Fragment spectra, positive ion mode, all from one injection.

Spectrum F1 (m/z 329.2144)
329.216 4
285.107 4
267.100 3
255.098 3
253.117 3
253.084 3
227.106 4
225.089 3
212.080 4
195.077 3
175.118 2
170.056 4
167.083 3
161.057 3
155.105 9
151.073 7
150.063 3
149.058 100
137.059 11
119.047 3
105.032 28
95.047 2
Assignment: Tentative composition C15H29N4O4+. Confidence 0.71. tR 197 s.
Chance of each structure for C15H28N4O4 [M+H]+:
  CCCCCC(=O)CCC(=O)NC(CCCNC(=N)N)C(=O)O (in silico), p=0.15
  not listed, p=0.85

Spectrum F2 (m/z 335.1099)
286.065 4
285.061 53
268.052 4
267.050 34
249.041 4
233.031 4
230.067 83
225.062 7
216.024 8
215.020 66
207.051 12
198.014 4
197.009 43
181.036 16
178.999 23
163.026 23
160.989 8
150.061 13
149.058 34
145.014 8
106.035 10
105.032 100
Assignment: Likely metal adduct ion. Confidence 0.52. tR 225 s.

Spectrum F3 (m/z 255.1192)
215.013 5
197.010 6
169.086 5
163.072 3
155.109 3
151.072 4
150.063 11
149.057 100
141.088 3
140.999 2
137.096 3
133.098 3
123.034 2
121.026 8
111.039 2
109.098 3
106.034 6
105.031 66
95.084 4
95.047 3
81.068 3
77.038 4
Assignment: Likely 2-[2-(2-hydroxyethoxy)ethoxy]ethyl benzoate, O=C(OCCOCCOCCO)c1ccccc1 (C13H18O5, [M+H]+). Likely class: Benzene and substituted derivatives. Confidence 0.77. tR 236 s.
Chance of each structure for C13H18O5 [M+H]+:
  2-[2-(2-hydroxyethoxy)ethoxy]ethyl benzoate, O=C(OCCOCCOCCO)c1ccccc1, p=0.77
  not listed, p=0.23

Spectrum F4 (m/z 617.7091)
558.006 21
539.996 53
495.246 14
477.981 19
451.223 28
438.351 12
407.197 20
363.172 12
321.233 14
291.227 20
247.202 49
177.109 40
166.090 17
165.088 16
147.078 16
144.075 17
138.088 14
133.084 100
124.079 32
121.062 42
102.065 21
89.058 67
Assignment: Small ions: 89.058 C4H9O2+. tR 413 s.

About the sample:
Source: Homo sapiens
MS platform: maXis
Preparation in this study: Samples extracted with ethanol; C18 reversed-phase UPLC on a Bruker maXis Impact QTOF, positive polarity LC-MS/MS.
Sample metadata: material: oral cavity swab; clinical group: healthy late preterm infant; method: C18 RP-UPLC maXis Impact positive mode
Repository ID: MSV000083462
